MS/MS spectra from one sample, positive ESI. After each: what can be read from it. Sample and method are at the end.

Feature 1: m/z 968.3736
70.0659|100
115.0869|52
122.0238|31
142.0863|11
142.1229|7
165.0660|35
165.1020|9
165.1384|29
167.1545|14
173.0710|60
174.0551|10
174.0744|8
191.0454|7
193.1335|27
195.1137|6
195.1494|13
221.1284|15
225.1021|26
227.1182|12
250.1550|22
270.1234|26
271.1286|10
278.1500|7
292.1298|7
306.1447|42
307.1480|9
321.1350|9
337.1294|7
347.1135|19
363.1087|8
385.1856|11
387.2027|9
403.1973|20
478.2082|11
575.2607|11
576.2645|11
Low-mass fragments fit 167.1545 C10H19N2+, 142.1229 C8H16NO+, 115.0869 C5H11N2O+, 70.0659 C4H8N+. Possible markers: 70.0659 (proline immonium). Elutes at 12.0 min.

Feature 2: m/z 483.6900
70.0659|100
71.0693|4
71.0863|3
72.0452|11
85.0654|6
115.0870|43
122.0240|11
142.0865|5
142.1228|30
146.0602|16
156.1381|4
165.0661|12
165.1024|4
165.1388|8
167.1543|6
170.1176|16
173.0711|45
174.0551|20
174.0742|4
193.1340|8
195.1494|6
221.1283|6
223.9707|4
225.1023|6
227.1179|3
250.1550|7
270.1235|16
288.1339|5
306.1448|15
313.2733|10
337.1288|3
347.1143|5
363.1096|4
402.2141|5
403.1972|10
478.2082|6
Low-mass fragments fit 167.1543 C10H19N2+, 165.1388 C10H17N2+, 142.0865 C7H12NO2+, 115.0870 C5H11N2O+, 85.0654 C5H9O+, 72.0452 C3H6NO+, 70.0659 C4H8N+. Possible markers: 70.0659 (proline immonium). Elutes at 12.0 min.

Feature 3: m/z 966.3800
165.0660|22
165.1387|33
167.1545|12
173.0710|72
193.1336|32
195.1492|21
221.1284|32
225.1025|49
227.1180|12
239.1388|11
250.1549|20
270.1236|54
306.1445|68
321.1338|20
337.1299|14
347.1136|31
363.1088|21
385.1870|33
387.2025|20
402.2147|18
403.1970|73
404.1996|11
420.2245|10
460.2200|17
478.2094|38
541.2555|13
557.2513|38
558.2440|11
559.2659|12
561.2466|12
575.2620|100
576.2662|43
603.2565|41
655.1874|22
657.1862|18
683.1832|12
Low-mass fragments fit 167.1545 C10H19N2+, 165.1387 C10H17N2+. Elutes at 12.0 min.

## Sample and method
Organism: Theonella swinhoei
Mass spectrometer: Q Exactive
Study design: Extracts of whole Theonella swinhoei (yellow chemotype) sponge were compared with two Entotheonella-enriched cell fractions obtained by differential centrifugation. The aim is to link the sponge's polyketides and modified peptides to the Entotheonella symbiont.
Sample: strain: yellow chemotype; material: whole sponge
Study: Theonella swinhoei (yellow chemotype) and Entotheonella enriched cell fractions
